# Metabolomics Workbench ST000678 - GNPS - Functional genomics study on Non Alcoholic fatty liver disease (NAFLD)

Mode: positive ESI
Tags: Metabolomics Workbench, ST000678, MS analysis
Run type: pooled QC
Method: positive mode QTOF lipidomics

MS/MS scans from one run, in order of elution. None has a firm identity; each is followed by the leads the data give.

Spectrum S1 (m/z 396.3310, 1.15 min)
396.3327[65] = precursor
379.3030[100] = C20H43O6+ (NH3 lost)
361.2784[2]
355.2618[2]
279.1505[1]
273.2536[1]
239.1494[31] = C10H23O6+
229.2129[3]
221.1338[2]
207.1022[1]
195.1207[2]
177.1109[3]
133.0860[11] = C6H13O3+
89.0581[8]
85.1018[2]
71.0859[1]
57.0711[1]
Annotation: Tentatively 2-[2-[2-[2-(2-decoxyethoxy)ethoxy]ethoxy]ethoxy]ethanol, CCCCCCCCCCOCCOCCOCCOCCOCCO or a related isomer (C20H42O6, [M+NH4]+). Likely class: Organooxygen compounds. Estimated probability 0.50.
Structure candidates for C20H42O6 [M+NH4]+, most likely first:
  2-[2-[2-[2-(2-decoxyethoxy)ethoxy]ethoxy]ethoxy]ethanol, CCCCCCCCCCOCCOCCOCCOCCOCCO: 35%
  CC(C)CCCCCCCOCCOCCOCCOCCOCCO: 11%
  CCCCCCC(C)CCOCCOCCOCCOCCOCCO: 5%
  CCCCC(C)CCCCOCCOCCOCCOCCOCCO: 5%
  CCCCCCCC(C)COCCOCCOCCOCCOCCO: 5%
  none of these: 39%

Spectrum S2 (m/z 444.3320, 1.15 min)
444.3303[100] = precursor
427.3064[63] = C24H43O6+ (NH3 lost)
427.2148[1]
399.2632[2]
399.2438[5]
399.2079[3]
321.2426[2]
315.1795[44] = C16H27O6+
277.2145[6]
271.1511[1]
253.1453[1]
233.1891[3] = C16H25O+
209.1179[4] = C12H17O3+
195.0988[1]
177.1134[2]
165.0924[7]
133.0867[6]
132.1415[1]
121.0636[5] = C8H9O+
119.0872[1]
89.0597[2]
57.0702[1]
Annotation: Likely CC(C)(C)CC(C)(C)c1ccc(OCCOCCOCCOCCOCCO)cc1 (C24H42O6, [M+NH4]+). Likely class: Benzene and substituted derivatives. Estimated probability 0.73.
Structure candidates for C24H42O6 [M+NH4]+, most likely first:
  CC(C)(C)CC(C)(C)c1ccc(OCCOCCOCCOCCOCCO)cc1: 73%
  CCCCCC(C)(C)c1ccc(OCCOCCOCCOCCOCCO)cc1: 5%
  none of these: 22%

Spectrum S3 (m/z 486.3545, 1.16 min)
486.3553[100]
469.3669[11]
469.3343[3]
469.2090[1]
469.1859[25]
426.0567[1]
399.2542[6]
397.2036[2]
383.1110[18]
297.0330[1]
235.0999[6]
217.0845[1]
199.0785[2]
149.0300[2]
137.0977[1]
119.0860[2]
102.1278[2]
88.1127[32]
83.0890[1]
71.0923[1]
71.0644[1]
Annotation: Small ions: 119.0860 C9H11+, 88.1127 C5H14N+. Formula: undetermined. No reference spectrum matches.

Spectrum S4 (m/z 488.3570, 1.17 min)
488.3587[100] = precursor
486.8064[1]
471.3310[46] = C26H47O7+ (NH3 lost)
425.2559[1]
415.2133[6]
359.2077[17] = C18H31O7+
321.2393[2]
315.1838[1]
291.1662[1]
281.1311[1]
277.2153[5]
233.1919[4]
209.1141[2]
177.1142[2]
165.0902[3] = C10H13O2+
147.0816[1]
135.0804[2]
133.0845[2]
121.0649[2] = C8H9O+
119.0867[2]
89.0607[2]
74.0976[1]
Annotation: Likely CC(C)(C)CC(C)(C)c1ccc(OCCOCCOCCOCCOCCOCCO)cc1 (C26H46O7, [M+NH4]+). Likely class: Benzene and substituted derivatives. Estimated probability 0.77.
Structure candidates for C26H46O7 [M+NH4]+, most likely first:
  CC(C)(C)CC(C)(C)c1ccc(OCCOCCOCCOCCOCCOCCO)cc1: 77%
  none of these: 23%

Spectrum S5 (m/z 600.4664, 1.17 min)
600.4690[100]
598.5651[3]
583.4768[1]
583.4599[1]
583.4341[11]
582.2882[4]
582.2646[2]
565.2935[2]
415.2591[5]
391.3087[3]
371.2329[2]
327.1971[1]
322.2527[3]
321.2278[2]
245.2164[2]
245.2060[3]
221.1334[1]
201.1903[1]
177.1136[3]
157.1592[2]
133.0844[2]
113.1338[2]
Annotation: Ion formula probably C30H66NO10+.

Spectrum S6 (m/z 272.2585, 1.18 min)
272.2581[100] = precursor
255.2325[19] = C16H31O2+ (NH3 lost)
255.1990[15]
255.1739[3]
255.1587[4]
254.2444[29]
254.2121[3]
237.2181[7]
237.1828[8]
237.1610[2]
224.2390[2]
219.2143[10]
219.1780[2]
212.2374[60] = C14H30N+ (C2H4O2 lost)
208.2239[3]
152.0721[3]
149.1319[2]
135.1214[3]
87.0438[15] = C4H7O2+
83.0861[4] = C6H11+
71.0916[4]
57.0724[2]
Annotation: C16H34NO2+; most likely C16H33NO2 as [M+H]+. No structure assigned. A better scan would help confirm this. Estimated probability 0.89.

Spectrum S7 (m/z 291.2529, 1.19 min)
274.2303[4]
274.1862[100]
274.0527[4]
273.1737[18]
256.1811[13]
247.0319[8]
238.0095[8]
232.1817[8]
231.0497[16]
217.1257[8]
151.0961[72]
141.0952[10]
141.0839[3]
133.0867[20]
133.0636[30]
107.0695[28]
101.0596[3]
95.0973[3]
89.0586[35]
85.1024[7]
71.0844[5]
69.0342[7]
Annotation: Small ions: 107.0695 C4H11O3+, 89.0586 C4H9O2+, 69.0342 C4H5O+. Commonly read as 89.0586 (polyethylene glycol unit), though other structures fit. Formula: undetermined. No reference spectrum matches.

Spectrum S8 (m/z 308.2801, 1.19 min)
308.2798[39] = precursor
291.2538[100] = C16H35O4+ (NH3 lost)
291.1484[1]
229.2184[2]
179.0459[1]
151.0958[65] = C6H15O4+
133.0855[6]
89.0610[19]
85.1017[4] = C6H13+
71.0870[2]
57.0725[3]
Annotation: Ion formula probably C16H38NO4+. Estimated probability 0.69.
Structure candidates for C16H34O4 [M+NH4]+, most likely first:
  2-[2-(2-decoxyethoxy)ethoxy]ethanol, CCCCCCCCCCOCCOCCOCCO: 20%
  2-[2-[2-(3-methylnonoxy)ethoxy]ethoxy]ethanol, CCCCCCC(C)CCOCCOCCOCCO: 4%
  2-[2-[2-(8-methylnonoxy)ethoxy]ethoxy]ethanol, CC(C)CCCCCCCOCCOCCOCCO: 4%
  2-[2-[2-(2-methylnonoxy)ethoxy]ethoxy]ethanol, CCCCCCCC(C)COCCOCCOCCO: 3%
  none of these: 69%

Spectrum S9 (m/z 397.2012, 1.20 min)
397.2007[100] = precursor
380.3074[5]
263.1268[27] = C15H19O4+
217.1223[3] = C14H17O2+
207.1004[28] = C12H15O3+
199.1114[6] = C14H15O+
173.0942[2]
171.1158[4] = C13H15+
161.0958[3] = C11H13O+
157.1002[4] = C12H13+
149.0952[5] = C10H13O+
145.1002[4] = C11H13+
135.0799[29] = C9H11O+
133.1007[3] = C10H13+
133.0638[14] = C9H9O+
129.0546[4] = C6H9O3+
119.0851[16] = C9H11+
111.0437[2] = C6H7O2+
107.0856[10] = C8H11+
105.0698[2] = C8H9+
101.0232[4] = C4H5O3+
95.0491[2] = C6H7O+
Annotation: Ion formula probably C24H29O5+. Estimated probability 0.58.
Structure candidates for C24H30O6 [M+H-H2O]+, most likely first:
  Dimethyldibenzylidene sorbitol, Cc1ccc(C2OC3COC(c4ccc(C)c(C)c4)OC3C(C(O)CO)O2)cc1C: 10%
  Cc1cc(C)cc(C2OC3COC(c4cc(C)cc(C)c4)OC3C(C(O)CO)O2)c1: 3%
  none of these: 87%

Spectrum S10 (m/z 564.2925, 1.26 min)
564.2910[57] = precursor
547.3681[1]
547.3206[2]
547.2697[50] = C33H39O7+ (NH3 lost)
503.1792[3]
482.2058[2]
413.1971[100] = C24H29O6+
395.2138[1]
395.1824[11] = C24H27O5+
285.1810[1]
279.1234[28] = C15H19O5+
263.1265[2]
135.0813[2]
133.0643[39] = C9H9O+
119.0833[8]
105.0702[1]
Annotation: C33H42NO7+; most likely C33H38O7 as [M+NH4]+. No structure assigned. Estimated probability 0.77.

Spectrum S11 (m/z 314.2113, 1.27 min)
314.2092[13] = precursor
297.2416[14]
297.1957[4]
296.2898[3]
279.2311[16]
279.1727[15] = C20H23O+ (H2O + NH3 lost)
270.3152[3]
269.2692[11]
268.2633[3]
261.2248[3]
261.1629[3]
249.1646[12] = C19H21+ (CH7NO2 lost)
235.1498[5]
191.1016[7]
169.1587[3]
150.0269[7]
149.0238[5]
119.0852[100] = C9H11+
92.0567[4]
91.0550[8] = C7H7+
90.0915[6] = C4H12NO+
72.0804[4]
Annotation: Ion formula probably C20H28NO2+. The call may need more than this one scan. Estimated probability 0.56.

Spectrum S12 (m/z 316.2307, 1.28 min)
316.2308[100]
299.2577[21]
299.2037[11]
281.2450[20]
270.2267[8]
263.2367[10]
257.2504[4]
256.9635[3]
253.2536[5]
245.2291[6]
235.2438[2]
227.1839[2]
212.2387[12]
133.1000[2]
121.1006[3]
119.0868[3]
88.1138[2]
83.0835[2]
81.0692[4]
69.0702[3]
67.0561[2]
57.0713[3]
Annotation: Ion formula probably C17H34NO2S+.

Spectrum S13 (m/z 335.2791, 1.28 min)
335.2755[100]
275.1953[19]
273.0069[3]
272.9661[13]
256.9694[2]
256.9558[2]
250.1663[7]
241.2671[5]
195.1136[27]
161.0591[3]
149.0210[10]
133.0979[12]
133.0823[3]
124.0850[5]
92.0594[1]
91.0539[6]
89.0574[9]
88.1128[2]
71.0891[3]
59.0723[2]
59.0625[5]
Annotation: Ion formula probably C18H39O5+. A better scan would help confirm this.

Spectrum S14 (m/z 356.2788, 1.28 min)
356.2797[100] = precursor
339.3168[6]
339.2880[17]
339.2532[14] = C20H35O4+ (NH3 lost)
339.2361[7]
339.1946[7]
321.2897[9]
321.2672[9]
267.2716[8]
227.1286[95] = C12H19O4+
205.1315[7]
189.1289[11]
171.1161[15] = C13H15+
165.0894[23]
156.0989[6]
145.0990[6]
139.0730[5]
121.0657[16] = C8H9O+
89.0606[7]
88.1102[10]
59.0625[9]
57.0732[4]
Annotation: Composition C20H38NO4+; not identified further. A better scan would help confirm this. Estimated probability 0.95.

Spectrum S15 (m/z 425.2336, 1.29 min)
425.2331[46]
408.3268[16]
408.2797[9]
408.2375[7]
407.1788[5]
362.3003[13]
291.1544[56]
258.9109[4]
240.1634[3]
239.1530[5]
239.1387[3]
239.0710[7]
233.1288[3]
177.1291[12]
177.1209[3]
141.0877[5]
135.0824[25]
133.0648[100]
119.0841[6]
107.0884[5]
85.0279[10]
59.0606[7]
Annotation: Small ions: 85.0279 C4H5O2+, 59.0606 C2H7N2+. Formula: undetermined. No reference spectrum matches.

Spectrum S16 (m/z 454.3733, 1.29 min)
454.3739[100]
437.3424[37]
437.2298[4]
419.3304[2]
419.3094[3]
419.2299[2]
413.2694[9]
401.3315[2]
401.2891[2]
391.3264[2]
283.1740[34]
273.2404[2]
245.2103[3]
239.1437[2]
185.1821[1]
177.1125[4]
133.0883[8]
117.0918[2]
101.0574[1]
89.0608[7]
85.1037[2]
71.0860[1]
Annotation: Ion formula probably C23H52NO7+. A better scan would help confirm this.

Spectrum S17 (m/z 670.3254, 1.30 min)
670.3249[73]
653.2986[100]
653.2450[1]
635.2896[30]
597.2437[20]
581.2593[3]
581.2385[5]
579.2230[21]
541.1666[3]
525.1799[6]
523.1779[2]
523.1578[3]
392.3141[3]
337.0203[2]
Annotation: Neutral losses: NH3 to 653.2986, H2O + NH3 to 635.2896. Formula: undetermined. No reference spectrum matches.

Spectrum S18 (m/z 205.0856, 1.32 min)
188.0609[2]
172.1018[3]
163.9698[3]
163.1071[2]
149.0238[100] = C8H5O3+ (C4H8 lost)
145.0094[8]
124.0891[1]
121.0276[13] = C7H5O2+ (C5H8O lost)
119.0903[1]
118.0898[4]
103.0039[2]
96.0846[3]
93.0342[8] = C6H5O+
84.9992[1]
65.0422[7]
Annotation: Likely Monobutyl phthalate, CCCCOC(=O)c1ccccc1C(=O)O (C12H14O4, [M+H-H2O]+). A better scan would help confirm this. Estimated probability 0.74.
Structure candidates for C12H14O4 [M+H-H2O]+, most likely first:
  Monobutyl phthalate, CCCCOC(=O)c1ccccc1C(=O)O: 74%
  none of these: 26%

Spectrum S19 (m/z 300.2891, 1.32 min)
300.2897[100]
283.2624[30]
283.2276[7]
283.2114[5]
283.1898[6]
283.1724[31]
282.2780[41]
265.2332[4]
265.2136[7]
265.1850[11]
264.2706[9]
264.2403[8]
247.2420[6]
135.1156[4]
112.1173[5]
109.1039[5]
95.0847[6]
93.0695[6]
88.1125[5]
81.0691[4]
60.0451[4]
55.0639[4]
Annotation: Composition C18H38NO2+; not identified further.

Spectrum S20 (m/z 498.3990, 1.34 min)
498.3988[100] = precursor
481.3757[18] = C25H53O8+ (NH3 lost)
463.3268[2]
438.2027[1]
372.9705[2]
327.2020[20] = C14H31O8+
287.2565[1]
283.1924[1]
265.1653[1] = C12H25O6+
221.1351[1]
199.2096[1]
186.0842[1]
184.0693[1]
177.1214[1]
177.1079[2]
133.0865[6] = C6H13O3+
102.1248[1]
89.0596[4] = C4H9O2+
88.1115[1]
Annotation: C25H56NO8+; most likely C25H52O8 as [M+NH4]+. No structure assigned. Estimated probability 0.96.
Structure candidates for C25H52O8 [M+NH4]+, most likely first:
  CCCCCCCCCCCOCCOCCOCCOCCOCCOCCOCCO: 30%
  CCCCCCCCCC(C)OCCOCCOCCOCCOCCOCCOCCO (in silico): 6%
  none of these: 64%

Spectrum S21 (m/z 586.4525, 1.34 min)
586.4514[100] = precursor
584.3557[1]
569.4282[11] = C29H61O10+ (NH3 lost)
569.4031[3]
461.1299[1]
415.2486[12]
415.2156[1]
400.2142[1]
371.2379[1]
283.1777[1] = C15H25NO4+•
243.2201[1]
177.1103[3]
161.1205[1]
133.0847[6] = C6H13O3+
89.0597[2] = C4H9O2+
Annotation: Ion formula probably C29H64NO10+. The call may need more than this one scan. Estimated probability 0.53.
Structure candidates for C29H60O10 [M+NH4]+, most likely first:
  CCOC(C)COC(C)COC(C)COC(C)COC(C)COC(C)COC(C)COC(C)COC(C)CO: 15%
  CCOCC(C)OCC(C)OCC(C)OCC(C)OCC(C)OCC(C)OCC(C)OCC(C)OCC(C)O: 9%
  none of these: 76%

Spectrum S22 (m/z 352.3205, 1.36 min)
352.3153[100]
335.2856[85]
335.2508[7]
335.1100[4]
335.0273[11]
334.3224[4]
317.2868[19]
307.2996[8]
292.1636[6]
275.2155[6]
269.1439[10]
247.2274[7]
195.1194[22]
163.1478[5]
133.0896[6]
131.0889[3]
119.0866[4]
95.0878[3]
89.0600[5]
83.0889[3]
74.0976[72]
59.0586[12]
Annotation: Small ions: 163.1478 C12H19+, 89.0600 C4H9O2+. Formula: undetermined. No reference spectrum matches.
